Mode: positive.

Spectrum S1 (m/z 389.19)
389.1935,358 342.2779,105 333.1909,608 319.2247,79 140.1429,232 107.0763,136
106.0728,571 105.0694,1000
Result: Fragments with one fitting formula: 140.1429 C9H18N+, 105.0694 C8H9+. tR 7.2 min.

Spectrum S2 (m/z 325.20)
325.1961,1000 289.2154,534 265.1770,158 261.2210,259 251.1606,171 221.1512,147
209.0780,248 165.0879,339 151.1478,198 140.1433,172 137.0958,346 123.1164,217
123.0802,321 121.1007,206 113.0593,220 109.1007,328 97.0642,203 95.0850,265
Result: Fragments with one fitting formula: 151.1478 C11H19+, 137.0958 C9H13O+, 123.1164 C9H15+, 123.0802 C8H11O+, 121.1007 C9H13+, 113.0593 C6H9O2+, 109.1007 C8H13+, 95.0850 C7H11+. tR 6.0 min.

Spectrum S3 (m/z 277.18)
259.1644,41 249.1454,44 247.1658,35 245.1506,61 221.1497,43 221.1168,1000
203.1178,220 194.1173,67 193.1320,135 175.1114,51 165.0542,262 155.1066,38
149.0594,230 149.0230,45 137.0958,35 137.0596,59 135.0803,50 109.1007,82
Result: Fragments with one fitting formula: 137.0596 C8H9O2+, 109.1007 C8H13+. tR 6.5 min.

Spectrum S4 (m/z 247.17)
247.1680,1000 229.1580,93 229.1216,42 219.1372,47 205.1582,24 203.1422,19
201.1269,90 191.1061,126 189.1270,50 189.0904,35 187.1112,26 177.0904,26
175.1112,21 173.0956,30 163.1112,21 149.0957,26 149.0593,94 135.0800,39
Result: Fragments with one fitting formula: 163.1112 C11H15O+, 149.0957 C10H13O+, 135.0800 C9H11O+. tR 6.4 min.

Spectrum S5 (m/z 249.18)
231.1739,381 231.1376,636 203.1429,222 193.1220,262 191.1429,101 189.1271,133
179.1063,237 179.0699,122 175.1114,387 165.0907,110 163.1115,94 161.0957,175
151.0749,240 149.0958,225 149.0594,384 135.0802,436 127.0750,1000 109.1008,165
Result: Unassigned. tR 8.3 min.

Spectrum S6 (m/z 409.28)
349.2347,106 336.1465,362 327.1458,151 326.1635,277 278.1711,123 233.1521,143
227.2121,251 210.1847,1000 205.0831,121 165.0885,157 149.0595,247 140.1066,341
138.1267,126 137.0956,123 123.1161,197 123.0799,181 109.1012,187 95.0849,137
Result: Fragments with one fitting formula: 140.1066 C8H14NO+, 138.1267 C9H16N+, 137.0956 C9H13O+, 123.1161 C9H15+, 123.0799 C8H11O+, 109.1012 C8H13+, 95.0849 C7H11+. tR 7.8 min.

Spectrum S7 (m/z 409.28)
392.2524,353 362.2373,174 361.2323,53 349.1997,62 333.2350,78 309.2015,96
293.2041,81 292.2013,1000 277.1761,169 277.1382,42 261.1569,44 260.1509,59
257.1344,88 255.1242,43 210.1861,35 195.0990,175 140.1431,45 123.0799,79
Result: Fragments with one fitting formula: 123.0799 C8H11O+. tR 6.7 min.

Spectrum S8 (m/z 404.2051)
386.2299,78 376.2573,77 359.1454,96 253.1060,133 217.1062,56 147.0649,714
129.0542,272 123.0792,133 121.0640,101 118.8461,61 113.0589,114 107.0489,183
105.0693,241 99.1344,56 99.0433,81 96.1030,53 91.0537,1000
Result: Fragments with one fitting formula: 129.0542 C6H9O3+, 107.0489 C7H7O+, 105.0693 C8H9+, 91.0537 C7H7+. Commonly read as 91.0537 (benzyl or tropylium), though other structures fit. tR 6.0 min.

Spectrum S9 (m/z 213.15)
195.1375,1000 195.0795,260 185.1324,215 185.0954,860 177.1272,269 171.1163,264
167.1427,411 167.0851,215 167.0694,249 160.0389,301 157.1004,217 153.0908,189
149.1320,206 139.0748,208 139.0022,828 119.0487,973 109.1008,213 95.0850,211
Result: Fragments with one fitting formula: 171.1163 C13H15+, 167.1427 C11H19O+, 157.1004 C12H13+, 153.0908 C9H13O2+, 149.1320 C11H17+, 109.1008 C8H13+, 95.0850 C7H11+. tR 6.3 min.

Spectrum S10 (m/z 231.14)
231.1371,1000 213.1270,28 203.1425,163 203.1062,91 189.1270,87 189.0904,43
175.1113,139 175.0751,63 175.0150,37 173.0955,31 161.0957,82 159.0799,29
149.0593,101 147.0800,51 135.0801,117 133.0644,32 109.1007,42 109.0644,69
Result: Fragments with one fitting formula: 109.1007 C8H13+. tR 7.3 min.

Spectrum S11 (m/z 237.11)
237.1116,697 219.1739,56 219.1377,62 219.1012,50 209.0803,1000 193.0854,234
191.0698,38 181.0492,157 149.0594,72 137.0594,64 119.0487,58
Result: No annotation. tR 7.9 min.

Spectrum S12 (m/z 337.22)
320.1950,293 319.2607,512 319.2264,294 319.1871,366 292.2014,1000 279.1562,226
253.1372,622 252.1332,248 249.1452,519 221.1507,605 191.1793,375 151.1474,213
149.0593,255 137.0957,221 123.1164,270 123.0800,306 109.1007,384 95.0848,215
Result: Fragments with one fitting formula: 151.1474 C11H19+, 137.0957 C9H13O+, 123.1164 C9H15+, 123.0800 C8H11O+, 109.1007 C8H13+, 95.0848 C7H11+. tR 6.3 min.

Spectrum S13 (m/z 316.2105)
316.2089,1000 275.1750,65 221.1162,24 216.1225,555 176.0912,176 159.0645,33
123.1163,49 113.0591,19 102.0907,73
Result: Fragments with one fitting formula: 123.1163 C9H15+. tR 6.1 min.

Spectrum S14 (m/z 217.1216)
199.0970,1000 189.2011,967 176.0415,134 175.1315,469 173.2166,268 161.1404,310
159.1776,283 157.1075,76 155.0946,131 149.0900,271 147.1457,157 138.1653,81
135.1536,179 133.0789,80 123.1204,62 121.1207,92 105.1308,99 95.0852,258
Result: Fragments with one fitting formula: 95.0852 C7H11+. tR 8.1 min.

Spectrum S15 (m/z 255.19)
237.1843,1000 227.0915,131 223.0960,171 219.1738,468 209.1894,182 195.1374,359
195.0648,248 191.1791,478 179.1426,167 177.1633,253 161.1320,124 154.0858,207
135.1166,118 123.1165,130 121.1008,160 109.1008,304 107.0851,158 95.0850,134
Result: Fragments with one fitting formula: 135.1166 C10H15+, 123.1165 C9H15+, 121.1008 C9H13+, 109.1008 C8H13+, 107.0851 C8H11+, 95.0850 C7H11+. tR 7.5 min.

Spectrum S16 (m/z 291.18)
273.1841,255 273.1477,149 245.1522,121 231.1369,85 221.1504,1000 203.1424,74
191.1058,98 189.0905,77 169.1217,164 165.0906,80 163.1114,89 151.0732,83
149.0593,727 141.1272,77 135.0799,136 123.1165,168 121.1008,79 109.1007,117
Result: Fragments with one fitting formula: 169.1217 C10H17O2+, 141.1272 C9H17O+, 123.1165 C9H15+, 109.1007 C8H13+. tR 7.8 min.

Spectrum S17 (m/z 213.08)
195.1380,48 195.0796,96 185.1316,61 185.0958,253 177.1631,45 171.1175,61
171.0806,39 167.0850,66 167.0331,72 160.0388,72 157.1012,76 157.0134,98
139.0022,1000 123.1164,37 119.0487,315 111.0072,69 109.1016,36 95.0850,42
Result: Unassigned. tR 7.4 min.

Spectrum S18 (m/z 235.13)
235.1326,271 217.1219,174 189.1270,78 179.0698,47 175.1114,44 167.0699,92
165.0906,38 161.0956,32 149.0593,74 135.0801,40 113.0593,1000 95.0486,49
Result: Fragments with one fitting formula: 113.0593 C6H9O2+. tR 7.4 min.

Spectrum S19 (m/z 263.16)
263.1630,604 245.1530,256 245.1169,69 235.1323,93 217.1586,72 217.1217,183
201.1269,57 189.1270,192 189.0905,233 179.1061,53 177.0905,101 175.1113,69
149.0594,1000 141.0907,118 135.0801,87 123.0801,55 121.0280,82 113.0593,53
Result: Fragments with one fitting formula: 141.0907 C8H13O2+, 123.0801 C8H11O+, 113.0593 C6H9O2+. tR 6.8 min.

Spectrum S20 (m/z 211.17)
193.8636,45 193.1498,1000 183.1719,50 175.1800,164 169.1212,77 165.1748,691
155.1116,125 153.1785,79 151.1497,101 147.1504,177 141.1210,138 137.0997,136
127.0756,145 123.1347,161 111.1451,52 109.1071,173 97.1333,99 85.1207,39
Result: Fragments with one fitting formula: 127.0756 C7H11O2+. tR 7.1 min.

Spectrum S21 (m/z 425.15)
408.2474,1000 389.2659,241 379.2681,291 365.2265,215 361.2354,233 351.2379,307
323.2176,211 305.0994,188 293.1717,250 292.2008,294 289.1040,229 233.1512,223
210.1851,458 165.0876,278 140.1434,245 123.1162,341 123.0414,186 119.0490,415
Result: Fragments with one fitting formula: 140.1434 C9H18N+, 123.1162 C9H15+. tR 7.0 min.

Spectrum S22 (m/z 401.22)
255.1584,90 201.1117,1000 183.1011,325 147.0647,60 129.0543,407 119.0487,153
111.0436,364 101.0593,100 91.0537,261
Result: Possibly a dimer of the ion at 201.1117. Fragments with one fitting formula: 129.0543 C6H9O3+, 111.0436 C6H7O2+, 101.0593 C5H9O2+, 91.0537 C7H7+. Commonly read as 91.0537 (benzyl or tropylium), though other structures fit. tR 7.1 min.

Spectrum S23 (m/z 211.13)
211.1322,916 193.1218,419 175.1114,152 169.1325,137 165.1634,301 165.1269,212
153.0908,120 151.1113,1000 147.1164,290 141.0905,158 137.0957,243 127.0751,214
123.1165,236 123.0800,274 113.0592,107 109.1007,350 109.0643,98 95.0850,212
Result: Fragments with one fitting formula: 153.0908 C9H13O2+, 141.0905 C8H13O2+, 137.0957 C9H13O+. tR 5.9 min.

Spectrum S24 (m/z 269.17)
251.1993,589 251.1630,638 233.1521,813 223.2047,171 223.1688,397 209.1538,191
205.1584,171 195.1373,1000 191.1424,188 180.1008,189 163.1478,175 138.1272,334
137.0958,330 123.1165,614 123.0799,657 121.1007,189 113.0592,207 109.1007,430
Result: Unknown. tR 6.1 min.

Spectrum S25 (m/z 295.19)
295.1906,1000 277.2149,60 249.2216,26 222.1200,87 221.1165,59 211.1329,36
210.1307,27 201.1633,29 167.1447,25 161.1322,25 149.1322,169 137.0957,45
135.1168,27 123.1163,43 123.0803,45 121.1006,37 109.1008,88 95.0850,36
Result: Fragments with one fitting formula: 149.1322 C11H17+, 137.0957 C9H13O+, 135.1168 C10H15+, 123.1163 C9H15+, 123.0803 C8H11O+, 121.1006 C9H13+, 109.1008 C8H13+, 95.0850 C7H11+. tR 8.3 min.

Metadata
Organism or sample type: Homo sapiens
Instrument: LTQ Orbitrap Velos
Preparation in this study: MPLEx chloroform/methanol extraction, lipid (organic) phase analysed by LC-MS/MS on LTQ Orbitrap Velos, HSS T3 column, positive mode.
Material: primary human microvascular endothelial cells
Extract: MPLEx chloroform phase (lipids)
Time: 12 h
Method: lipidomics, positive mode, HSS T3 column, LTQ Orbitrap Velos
Treatment: icMERS-CoV infection
Dataset: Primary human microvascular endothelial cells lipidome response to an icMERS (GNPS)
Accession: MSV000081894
